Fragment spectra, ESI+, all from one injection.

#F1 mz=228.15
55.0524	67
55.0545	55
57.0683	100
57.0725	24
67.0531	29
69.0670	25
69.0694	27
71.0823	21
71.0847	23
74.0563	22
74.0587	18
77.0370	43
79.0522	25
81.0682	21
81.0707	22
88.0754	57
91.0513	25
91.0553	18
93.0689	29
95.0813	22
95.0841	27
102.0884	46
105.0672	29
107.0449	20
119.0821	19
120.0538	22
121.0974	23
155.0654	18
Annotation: Low-mass fragments fit 121.0974 C4H13N2O2+, 55.0545 C4H7+. Observed at 22.6 min.

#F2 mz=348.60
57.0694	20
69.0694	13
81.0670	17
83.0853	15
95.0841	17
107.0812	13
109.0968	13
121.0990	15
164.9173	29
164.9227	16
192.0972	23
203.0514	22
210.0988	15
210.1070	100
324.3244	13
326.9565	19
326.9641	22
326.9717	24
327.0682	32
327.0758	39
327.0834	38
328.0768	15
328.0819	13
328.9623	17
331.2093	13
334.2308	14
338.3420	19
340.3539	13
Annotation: Low-mass fragments fit 107.0812 C3H11N2O2+, 83.0853 C6H11+. Observed at 22.6 min.

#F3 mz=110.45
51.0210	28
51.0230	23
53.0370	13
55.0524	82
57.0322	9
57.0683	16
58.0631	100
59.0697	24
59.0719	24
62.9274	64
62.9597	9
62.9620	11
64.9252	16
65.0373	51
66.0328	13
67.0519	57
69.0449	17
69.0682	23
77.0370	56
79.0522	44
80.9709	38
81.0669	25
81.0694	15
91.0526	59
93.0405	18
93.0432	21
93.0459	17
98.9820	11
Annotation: No annotation. Observed at 22.6 min.

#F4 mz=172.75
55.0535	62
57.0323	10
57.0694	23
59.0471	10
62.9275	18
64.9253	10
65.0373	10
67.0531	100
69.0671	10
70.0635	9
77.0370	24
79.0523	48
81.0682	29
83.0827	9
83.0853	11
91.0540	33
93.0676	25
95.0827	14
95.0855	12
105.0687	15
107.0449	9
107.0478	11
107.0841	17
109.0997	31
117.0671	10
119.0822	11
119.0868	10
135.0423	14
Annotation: Unassigned. Observed at 22.6 min.

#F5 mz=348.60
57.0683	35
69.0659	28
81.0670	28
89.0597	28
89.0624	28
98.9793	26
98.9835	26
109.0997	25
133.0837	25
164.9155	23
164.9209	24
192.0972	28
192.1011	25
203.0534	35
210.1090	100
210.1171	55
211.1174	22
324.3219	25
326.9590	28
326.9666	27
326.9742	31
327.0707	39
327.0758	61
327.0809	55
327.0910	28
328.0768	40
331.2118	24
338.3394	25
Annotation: Low-mass fragments fit 89.0597 C4H9O2+. Observed at 22.6 min.

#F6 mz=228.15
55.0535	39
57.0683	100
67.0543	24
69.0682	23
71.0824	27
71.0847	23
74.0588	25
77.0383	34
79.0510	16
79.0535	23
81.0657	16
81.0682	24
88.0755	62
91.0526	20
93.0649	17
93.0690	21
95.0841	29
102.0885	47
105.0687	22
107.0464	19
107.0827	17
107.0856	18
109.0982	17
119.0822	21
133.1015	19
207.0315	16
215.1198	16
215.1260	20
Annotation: Low-mass fragments fit 133.1015 C10H13+, 107.0856 C8H11+, 77.0383 C6H5+, 67.0543 C5H7+. Observed at 22.6 min.

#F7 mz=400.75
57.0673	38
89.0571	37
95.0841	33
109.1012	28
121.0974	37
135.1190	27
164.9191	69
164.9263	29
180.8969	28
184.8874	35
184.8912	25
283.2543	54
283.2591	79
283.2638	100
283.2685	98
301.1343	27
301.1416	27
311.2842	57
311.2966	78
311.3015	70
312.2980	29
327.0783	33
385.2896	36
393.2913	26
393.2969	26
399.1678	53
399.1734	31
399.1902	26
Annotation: Low-mass fragments fit 121.0974 C4H13N2O2+, 109.1012 C8H13+. Observed at 22.6 min.

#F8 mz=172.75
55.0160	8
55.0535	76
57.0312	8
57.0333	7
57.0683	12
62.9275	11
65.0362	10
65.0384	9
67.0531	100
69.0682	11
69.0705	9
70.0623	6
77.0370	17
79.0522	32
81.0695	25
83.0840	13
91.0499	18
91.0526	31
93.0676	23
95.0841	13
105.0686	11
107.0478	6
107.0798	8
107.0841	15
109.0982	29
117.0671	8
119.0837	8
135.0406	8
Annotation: Unknown. Observed at 22.6 min.

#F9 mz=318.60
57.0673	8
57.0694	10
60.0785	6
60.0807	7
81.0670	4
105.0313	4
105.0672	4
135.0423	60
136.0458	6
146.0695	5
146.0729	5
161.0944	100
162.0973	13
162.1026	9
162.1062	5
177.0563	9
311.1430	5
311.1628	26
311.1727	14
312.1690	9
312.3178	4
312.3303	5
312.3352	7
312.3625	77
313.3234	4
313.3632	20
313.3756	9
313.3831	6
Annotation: Low-mass fragments fit 60.0807 C3H10N+. Observed at 22.6 min.

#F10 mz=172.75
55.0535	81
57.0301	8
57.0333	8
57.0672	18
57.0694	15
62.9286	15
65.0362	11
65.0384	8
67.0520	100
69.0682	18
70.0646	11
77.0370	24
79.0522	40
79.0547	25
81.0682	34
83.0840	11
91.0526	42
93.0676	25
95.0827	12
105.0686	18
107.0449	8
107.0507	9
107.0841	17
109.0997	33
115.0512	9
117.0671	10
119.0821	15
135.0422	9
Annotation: Not annotated. Observed at 22.6 min.

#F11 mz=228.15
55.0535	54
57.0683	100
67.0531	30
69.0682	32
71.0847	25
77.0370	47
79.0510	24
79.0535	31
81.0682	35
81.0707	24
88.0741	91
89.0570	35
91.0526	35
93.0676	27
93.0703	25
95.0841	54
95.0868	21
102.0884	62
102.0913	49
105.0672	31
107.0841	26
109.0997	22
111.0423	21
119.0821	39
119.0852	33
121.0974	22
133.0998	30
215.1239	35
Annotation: Low-mass fragments fit 121.0974 C4H13N2O2+, 119.0852 C9H11+, 93.0703 C7H9+. Observed at 22.6 min.

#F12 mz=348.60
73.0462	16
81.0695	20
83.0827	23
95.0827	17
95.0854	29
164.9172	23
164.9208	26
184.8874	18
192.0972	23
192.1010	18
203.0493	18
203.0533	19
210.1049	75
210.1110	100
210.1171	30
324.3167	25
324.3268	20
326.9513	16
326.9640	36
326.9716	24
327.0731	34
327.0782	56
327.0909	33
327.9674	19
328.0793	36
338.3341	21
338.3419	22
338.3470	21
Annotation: Low-mass fragments fit 95.0854 C7H11+, 81.0695 C6H9+. Observed at 22.6 min.

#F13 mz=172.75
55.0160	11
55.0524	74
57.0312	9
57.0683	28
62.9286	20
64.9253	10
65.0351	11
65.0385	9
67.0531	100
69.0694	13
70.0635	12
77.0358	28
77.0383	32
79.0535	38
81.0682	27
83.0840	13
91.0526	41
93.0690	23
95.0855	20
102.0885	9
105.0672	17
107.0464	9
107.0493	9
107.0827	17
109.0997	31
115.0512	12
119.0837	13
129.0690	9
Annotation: Unassigned. Observed at 22.6 min.

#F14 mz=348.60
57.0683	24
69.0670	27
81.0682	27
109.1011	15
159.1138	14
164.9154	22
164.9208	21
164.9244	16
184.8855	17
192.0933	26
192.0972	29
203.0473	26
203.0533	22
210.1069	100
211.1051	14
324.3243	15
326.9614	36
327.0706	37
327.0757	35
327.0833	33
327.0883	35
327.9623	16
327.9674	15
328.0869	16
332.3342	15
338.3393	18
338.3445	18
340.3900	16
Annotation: Low-mass fragments fit 109.1011 C8H13+. Observed at 22.6 min.

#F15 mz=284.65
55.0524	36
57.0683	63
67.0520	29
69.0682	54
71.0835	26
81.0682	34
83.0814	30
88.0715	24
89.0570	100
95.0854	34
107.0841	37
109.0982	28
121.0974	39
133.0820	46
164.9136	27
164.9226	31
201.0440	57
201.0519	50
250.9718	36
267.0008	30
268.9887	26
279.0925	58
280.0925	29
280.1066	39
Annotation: No annotation. Observed at 22.6 min.

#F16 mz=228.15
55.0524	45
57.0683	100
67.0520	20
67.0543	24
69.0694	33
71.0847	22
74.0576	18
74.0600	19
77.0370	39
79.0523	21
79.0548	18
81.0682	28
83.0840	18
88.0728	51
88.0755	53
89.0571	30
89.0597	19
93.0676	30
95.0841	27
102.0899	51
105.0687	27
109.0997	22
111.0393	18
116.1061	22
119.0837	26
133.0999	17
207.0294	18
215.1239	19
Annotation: Low-mass fragments fit 79.0548 C6H7+, 67.0543 C5H7+. Observed at 22.6 min.

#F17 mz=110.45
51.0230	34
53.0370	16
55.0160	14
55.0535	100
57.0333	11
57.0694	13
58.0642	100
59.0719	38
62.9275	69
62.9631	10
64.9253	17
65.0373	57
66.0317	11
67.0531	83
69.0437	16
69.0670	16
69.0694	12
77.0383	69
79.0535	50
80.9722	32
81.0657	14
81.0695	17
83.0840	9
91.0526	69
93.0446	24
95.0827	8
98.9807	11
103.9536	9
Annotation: No confident match or formula. Observed at 22.6 min.

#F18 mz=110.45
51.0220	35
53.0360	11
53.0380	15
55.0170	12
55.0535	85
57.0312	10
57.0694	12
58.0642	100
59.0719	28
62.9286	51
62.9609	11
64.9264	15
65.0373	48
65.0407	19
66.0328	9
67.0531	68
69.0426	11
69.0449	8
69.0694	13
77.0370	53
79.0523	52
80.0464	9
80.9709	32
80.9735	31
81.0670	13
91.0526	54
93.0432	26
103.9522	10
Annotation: Not annotated. Observed at 22.6 min.

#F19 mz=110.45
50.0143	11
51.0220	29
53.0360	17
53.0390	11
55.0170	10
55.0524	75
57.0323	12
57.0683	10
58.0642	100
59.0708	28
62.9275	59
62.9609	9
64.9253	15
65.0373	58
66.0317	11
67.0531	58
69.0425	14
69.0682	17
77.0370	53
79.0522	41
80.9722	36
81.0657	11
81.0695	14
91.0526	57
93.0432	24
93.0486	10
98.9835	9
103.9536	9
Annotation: Not annotated. Observed at 22.6 min.

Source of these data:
Organism listed for the study: Water
Preparation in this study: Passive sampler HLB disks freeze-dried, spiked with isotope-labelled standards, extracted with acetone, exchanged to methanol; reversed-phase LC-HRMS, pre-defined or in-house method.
Material: river water passive sampler extract
Method: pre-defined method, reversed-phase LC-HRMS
